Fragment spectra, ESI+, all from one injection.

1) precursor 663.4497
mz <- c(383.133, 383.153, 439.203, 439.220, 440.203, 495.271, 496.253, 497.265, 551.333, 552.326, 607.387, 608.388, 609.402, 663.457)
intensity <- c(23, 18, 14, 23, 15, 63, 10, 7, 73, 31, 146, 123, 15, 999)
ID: Ion formula C42H64O4P+; adduct and structure open. A better scan would help confirm this. Retention 3.8 min.

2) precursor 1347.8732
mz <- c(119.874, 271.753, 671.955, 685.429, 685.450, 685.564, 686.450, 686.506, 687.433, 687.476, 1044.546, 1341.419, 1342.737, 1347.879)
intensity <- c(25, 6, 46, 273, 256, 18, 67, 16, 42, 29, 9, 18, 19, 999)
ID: Ion formula C84H126NaO8P2+; adduct and structure open. This ion alone may not settle the call. Retention 3.8 min.

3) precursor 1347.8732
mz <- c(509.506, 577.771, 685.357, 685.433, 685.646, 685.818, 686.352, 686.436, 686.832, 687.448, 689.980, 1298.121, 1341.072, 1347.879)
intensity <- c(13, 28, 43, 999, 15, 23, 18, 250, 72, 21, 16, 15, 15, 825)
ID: Ion formula C84H126NaO8P2+; adduct and structure open. This ion alone may not settle the call. Some main peaks are unassigned, so the spectrum may be mixed. Retention 3.8 min.

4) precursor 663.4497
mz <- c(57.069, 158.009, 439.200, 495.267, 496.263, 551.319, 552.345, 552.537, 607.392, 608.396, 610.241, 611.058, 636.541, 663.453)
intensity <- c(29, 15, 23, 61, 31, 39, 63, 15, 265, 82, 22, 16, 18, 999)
label <- c("C4H9+", NA, "C26H32O4P+", "C30H40O4P+", NA, NA, NA, NA, "C38H56O4P+ (loss of C4H8)", NA, NA, NA, NA, "precursor")
ID: C42H64O4P+; most likely C42H63O4P as [M+H]+. No structure assigned. A better scan would help confirm this. Retention 3.8 min.
Chance of each structure for C42H63O4P [M+H]+: Tris(2,4-di-tert-butylphenyl)phosphate, CC(C)(C)c1ccc(OP(=O)(Oc2ccc(C(C)(C)C)cc2C(C)(C)C)Oc2ccc(C(C)(C)C)cc2C(C)(C)C)c(C(C)(C)C)c1: 0.15; tris(2,6-ditert-butylphenyl) phosphate, CC(C)(C)c1cccc(C(C)(C)C)c1OP(=O)(Oc1c(C(C)(C)C)cccc1C(C)(C)C)Oc1c(C(C)(C)C)cccc1C(C)(C)C: 0.13; tris(2,5-ditert-butylphenyl) phosphate, CC(C)(C)c1ccc(C(C)(C)C)c(OP(=O)(Oc2cc(C(C)(C)C)ccc2C(C)(C)C)Oc2cc(C(C)(C)C)ccc2C(C)(C)C)c1: 0.03; something else: 0.69

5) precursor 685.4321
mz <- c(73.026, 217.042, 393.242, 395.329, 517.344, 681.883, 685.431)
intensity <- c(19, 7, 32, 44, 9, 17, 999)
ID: Ion formula C42H63NaO4P+; adduct and structure open. This ion alone may not settle the call. Retention 3.8 min.

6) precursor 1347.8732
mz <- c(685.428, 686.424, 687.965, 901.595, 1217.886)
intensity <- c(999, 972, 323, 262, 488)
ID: Ion formula C84H126NaO8P2+; adduct and structure open. This ion alone may not settle the call. Retention 3.8 min.

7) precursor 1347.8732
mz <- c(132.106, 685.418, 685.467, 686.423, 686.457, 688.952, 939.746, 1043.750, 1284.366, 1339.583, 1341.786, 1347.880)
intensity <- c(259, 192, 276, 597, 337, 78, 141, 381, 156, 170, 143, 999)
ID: Ion formula C84H126NaO8P2+; adduct and structure open. This ion alone may not settle the call. Retention 3.8 min.

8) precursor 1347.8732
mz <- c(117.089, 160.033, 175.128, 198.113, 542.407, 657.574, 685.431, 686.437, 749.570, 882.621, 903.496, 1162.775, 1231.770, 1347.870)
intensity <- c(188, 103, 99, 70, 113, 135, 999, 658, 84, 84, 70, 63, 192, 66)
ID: Ion formula C84H126NaO8P2+; adduct and structure open. This ion alone may not settle the call. Some main peaks are unassigned, so the spectrum may be mixed. Retention 3.8 min.

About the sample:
Source: Antarctic bacteria
Acquired on: Agilent QTOF
Medium: ISP4
Treatment: untreated control
Data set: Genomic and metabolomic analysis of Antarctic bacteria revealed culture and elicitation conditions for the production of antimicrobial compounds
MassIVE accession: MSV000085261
